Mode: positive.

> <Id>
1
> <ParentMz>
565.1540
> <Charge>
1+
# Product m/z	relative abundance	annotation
271.0602	999	C15H11O5+
433.0726	428
403.1462	40
Result: Ion formula C26H29O14+; adduct and structure open. This scan alone may not settle the call. tR 2715 s. Energy setting: 35.
Chance of each structure for C26H28O14 [M+H]+: 0.23 Apiin, O=c1cc(-c2ccc(O)cc2)oc2cc(OC3OC(CO)C(O)C(O)C3OC3OCC(O)(CO)C3O)cc(O)c12; 0.77 none of these

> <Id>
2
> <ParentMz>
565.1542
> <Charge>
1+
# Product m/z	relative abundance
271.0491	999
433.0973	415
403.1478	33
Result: Best ion formula, uncertain: C26H29O14+. This scan alone may not settle the call. Much of the strong signal is not assigned to this ion. tR 2716 s. Energy setting: 35.

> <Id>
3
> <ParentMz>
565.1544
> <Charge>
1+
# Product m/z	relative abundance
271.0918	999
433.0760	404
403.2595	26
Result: Best ion formula, uncertain: C26H29O14+. This scan alone may not settle the call. Much of the strong signal is not assigned to this ion. tR 2718 s. Energy setting: 35.

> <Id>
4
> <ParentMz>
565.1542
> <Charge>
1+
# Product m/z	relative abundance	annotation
271.0667	999	C8H15O10+
433.0789	420
403.1476	27
Result: [M+H]+ of C26H28O14; a weak lead is Apiin, O=c1cc(-c2ccc(O)cc2)oc2cc(OC3OC(CO)C(O)C(O)C3OC3OCC(O)(CO)C3O)cc(O)c12 or something close to it. This scan alone may not settle the call. tR 2725 s. Energy setting: 35.
Chance of each structure: 0.52 Apiin, O=c1cc(-c2ccc(O)cc2)oc2cc(OC3OC(CO)C(O)C(O)C3OC3OCC(O)(CO)C3O)cc(O)c12 as [M+H]+; 0.05 Pelargonidin 3-lathyroside, OCC1OC(Oc2cc3c(O)cc(O)cc3[o+]c2-c2ccc(O)cc2)C(OC2OCC(O)C(O)C2O)C(O)C1O as [M]+; 0.43 none of these

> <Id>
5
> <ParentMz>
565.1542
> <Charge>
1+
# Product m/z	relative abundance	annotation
271.1494	999	C21H19+
433.1357	409	C18H25O12+
403.2005	29
Result: Best ion formula, uncertain: C26H29O14+. This scan alone may not settle the call. tR 2728 s. Energy setting: 35.
Chance of each structure for C26H28O14 [M+H]+: 0.21 Apiin, O=c1cc(-c2ccc(O)cc2)oc2cc(OC3OC(CO)C(O)C(O)C3OC3OCC(O)(CO)C3O)cc(O)c12; 0.79 none of these

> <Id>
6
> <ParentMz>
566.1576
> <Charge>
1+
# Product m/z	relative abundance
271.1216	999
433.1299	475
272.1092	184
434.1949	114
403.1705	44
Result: Best ion formula, uncertain: C26H29O14+. What was isolated is the M+1 isotope of that ion. tR 2728 s. Energy setting: 35.

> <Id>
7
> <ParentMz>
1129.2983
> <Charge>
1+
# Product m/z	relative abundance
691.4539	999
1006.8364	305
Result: Best ion formula, uncertain: C52H57O28+. Another ion of the same compound would help confirm this. Much of the strong signal is not assigned to this ion. tR 2728 s. Energy setting: 35.

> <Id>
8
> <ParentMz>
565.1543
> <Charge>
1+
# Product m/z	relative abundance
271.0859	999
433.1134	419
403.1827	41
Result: Ion formula C26H29O14+; adduct and structure open. This scan alone may not settle the call. Much of the strong signal is not assigned to this ion. tR 2730 s. Energy setting: 35.

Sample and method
Listed for the study as a whole: Petroselinum crispum, blank sample
Acquired on: LTQ-FT (Thermo Fisher Scientific)
This injection: treatment: cultivation shelf grown; tissue: shoot; cultivar: Paramount
Data set: LC-MS analysis of parsley
